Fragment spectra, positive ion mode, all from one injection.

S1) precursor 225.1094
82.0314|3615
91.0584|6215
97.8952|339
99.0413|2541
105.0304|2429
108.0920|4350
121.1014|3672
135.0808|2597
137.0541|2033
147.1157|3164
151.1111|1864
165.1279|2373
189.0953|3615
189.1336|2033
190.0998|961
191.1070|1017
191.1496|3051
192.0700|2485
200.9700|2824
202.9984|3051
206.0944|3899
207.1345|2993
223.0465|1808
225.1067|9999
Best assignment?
Formula: undetermined. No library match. RT 1.0 min.

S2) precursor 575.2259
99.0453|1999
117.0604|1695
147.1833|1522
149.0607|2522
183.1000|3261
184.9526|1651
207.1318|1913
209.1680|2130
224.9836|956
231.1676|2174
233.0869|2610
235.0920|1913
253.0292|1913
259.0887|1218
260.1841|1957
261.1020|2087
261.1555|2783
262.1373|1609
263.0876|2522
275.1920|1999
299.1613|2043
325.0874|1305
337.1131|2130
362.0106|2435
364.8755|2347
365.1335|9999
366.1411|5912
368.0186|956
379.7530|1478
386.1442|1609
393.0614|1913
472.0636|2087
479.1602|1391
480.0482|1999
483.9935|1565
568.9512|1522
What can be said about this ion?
Tentative composition C31H36NaO9+. This scan alone may not settle the call. Some main peaks are unassigned, so the spectrum may be mixed. RT 1.1 min.

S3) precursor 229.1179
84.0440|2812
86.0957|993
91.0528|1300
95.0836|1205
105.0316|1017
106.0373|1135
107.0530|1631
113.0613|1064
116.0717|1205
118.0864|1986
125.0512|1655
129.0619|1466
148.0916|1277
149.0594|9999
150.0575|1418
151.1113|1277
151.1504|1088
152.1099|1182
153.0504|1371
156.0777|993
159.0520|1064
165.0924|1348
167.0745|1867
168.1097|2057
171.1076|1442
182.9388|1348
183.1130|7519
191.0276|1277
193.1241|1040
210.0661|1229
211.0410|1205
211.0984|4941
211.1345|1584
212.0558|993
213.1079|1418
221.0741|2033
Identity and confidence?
Tentative composition C10H17N2O4+. This scan alone may not settle the call. RT 1.4 min.

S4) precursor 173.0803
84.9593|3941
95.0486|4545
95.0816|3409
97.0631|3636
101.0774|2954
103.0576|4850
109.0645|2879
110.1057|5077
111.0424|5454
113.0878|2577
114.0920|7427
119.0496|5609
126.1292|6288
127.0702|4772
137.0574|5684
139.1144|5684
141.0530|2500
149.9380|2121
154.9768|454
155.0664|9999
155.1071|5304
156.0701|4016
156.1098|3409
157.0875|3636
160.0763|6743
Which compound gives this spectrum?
Losses from the precursor: CH4O to 141.0530, CH2O2 + H2O to 109.0645. Formula: undetermined. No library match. RT 1.6 min.

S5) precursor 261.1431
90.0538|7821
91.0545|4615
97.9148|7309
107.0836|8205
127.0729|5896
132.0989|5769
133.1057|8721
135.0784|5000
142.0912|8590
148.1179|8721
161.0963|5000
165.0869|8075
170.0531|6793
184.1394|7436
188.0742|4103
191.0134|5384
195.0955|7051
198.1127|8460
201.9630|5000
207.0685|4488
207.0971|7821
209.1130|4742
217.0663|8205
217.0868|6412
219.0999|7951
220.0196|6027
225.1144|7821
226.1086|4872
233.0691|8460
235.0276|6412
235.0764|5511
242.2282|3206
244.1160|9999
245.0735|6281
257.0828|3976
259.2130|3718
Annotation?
Tentative composition C11H21N2O5+. The call may need more than this one scan. Some main peaks are unassigned, so the spectrum may be mixed. RT 1.5 min.

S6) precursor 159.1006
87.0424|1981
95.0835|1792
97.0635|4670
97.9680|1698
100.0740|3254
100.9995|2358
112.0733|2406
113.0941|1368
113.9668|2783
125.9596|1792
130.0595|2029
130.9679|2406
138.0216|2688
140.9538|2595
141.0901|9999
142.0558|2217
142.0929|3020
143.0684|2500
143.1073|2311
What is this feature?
Losses from the precursor: H2O to 141.0901, CH2O2 to 113.0941, CH2O2 + H2O to 95.0835. Low-mass fragments fit 143.1073 C8H15O2+. Formula: undetermined. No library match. RT 1.5 min.

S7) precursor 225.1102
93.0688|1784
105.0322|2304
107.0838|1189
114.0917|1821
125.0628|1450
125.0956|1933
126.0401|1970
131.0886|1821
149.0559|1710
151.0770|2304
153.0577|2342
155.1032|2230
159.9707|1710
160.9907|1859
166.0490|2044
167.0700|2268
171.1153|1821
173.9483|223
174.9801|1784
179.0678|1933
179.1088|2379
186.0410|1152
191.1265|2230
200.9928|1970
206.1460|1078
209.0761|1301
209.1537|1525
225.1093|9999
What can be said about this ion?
Tentative composition C10H18NaO4+. This scan alone may not settle the call. RT 1.3 min.

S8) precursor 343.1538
75.0464|559
85.1006|550 (C6H13+)
91.0490|464
105.0329|2568 (C7H5O+)
106.0342|644
114.0908|512
123.0784|464
124.0462|540
130.1254|777
132.1057|474
138.1198|408
149.9017|512
159.0670|531
162.9742|408
163.0756|9999 (C10H11O2+)
164.0791|2483
165.0788|531
165.0975|635
178.1232|417
181.0796|881
183.1005|2890 (C10H15O3+)
184.1021|825
185.1392|408
186.1224|464
197.1560|521
218.0725|408
233.0454|446 (C12H9O5+)
233.0788|739
285.0664|502
295.1898|408
327.1157|569
341.0891|464
341.1699|446
What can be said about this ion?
Likely Di(propylene glycol) dibenzoate, CC(COCC(C)OC(=O)c1ccccc1)OC(=O)c1ccccc1 or a close isomer (C20H22O5, [M+H]+). Likely class: Benzene and substituted derivatives. RT 1.4 min.
Structure candidates for C20H22O5 [M+H]+, most likely first: Di(propylene glycol) dibenzoate, CC(COCC(C)OC(=O)c1ccccc1)OC(=O)c1ccccc1: 0.43 | 2-(2-benzoyloxypropoxy)propyl benzoate, CC(COC(=O)c1ccccc1)OCC(C)OC(=O)c1ccccc1: 0.05 | 3-(3-benzoyloxypropoxy)propyl benzoate, O=C(OCCCOCCCOC(=O)c1ccccc1)c1ccccc1: 0.04 | not listed: 0.48

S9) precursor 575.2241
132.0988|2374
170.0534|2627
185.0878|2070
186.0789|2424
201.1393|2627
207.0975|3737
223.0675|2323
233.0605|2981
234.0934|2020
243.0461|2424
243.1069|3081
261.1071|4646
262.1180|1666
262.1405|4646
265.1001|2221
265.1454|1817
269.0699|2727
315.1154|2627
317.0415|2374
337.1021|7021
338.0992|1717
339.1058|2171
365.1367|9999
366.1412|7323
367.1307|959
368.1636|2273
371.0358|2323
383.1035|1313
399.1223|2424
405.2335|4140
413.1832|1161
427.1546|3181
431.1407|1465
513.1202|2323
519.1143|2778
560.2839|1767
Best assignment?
Tentative composition C31H36NaO9+. This scan alone may not settle the call. RT 1.3 min.

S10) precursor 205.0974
105.0317|475
118.0656|463 (C8H8N+)
144.0800|484 (C10H10N+)
146.0595|2015 (C9H8NO+)
188.0713|9999 (C11H10NO2+)
189.0755|1071
205.0979|1982 (C11H13N2O2+ precursor)
Annotation?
[M+H]+ of C11H12N2O2, probably Tryptophan, NC(Cc1c[nH]c2ccccc12)C(=O)O. Likely class: Indoles and derivatives. This scan alone may not settle the call. RT 1.3 min.
Structure candidates for C11H12N2O2 [M+H]+, most likely first: Tryptophan, NC(Cc1c[nH]c2ccccc12)C(=O)O: 0.87 | not listed: 0.13

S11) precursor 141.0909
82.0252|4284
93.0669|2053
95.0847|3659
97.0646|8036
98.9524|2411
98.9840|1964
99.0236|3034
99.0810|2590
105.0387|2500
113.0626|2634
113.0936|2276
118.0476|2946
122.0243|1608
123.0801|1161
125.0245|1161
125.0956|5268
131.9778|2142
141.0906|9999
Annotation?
The ion is C8H13O2+. RT 1.7 min.

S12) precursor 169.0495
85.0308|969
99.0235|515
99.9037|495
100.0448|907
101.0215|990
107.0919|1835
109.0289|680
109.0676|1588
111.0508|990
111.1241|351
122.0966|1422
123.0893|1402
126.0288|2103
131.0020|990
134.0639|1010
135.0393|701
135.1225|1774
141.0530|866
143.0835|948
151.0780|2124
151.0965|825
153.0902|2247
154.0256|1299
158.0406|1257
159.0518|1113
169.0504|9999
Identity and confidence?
Tentative composition C8H9O4+. This scan alone may not settle the call. Some main peaks are unassigned, so the spectrum may be mixed. RT 1.6 min.

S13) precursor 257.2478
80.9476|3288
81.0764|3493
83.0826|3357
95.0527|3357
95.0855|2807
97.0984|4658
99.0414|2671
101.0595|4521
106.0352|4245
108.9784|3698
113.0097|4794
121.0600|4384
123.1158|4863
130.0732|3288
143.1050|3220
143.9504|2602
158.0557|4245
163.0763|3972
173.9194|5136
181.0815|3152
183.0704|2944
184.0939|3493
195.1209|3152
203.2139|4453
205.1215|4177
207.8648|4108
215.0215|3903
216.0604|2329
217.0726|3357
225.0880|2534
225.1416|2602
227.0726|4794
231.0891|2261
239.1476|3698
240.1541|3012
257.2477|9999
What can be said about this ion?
Tentative composition C16H33O2+. Some main peaks are unassigned, so the spectrum may be mixed. RT 1.1 min.

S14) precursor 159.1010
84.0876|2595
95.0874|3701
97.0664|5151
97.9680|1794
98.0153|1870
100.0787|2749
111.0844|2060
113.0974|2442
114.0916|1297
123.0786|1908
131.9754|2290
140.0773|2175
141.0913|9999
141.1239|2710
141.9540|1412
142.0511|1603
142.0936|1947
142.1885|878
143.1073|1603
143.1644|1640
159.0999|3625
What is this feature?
The ion is C8H15O3+. This scan alone may not settle the call. Some main peaks are unassigned, so the spectrum may be mixed. RT 1.6 min.

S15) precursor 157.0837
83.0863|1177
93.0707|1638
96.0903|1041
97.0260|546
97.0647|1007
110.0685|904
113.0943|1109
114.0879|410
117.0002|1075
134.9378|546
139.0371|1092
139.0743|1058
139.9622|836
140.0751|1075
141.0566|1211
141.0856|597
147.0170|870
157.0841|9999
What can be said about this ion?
Tentative composition C6H14NaO3+. This scan alone may not settle the call. RT 0.9 min.

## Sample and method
Sample origin: Homo sapiens
Mass spectrometer: maXis
Preparation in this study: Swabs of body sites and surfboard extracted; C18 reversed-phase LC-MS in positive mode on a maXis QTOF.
Material: skin swab: Head
Method: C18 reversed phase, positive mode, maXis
Title: Surferbiome Ireland
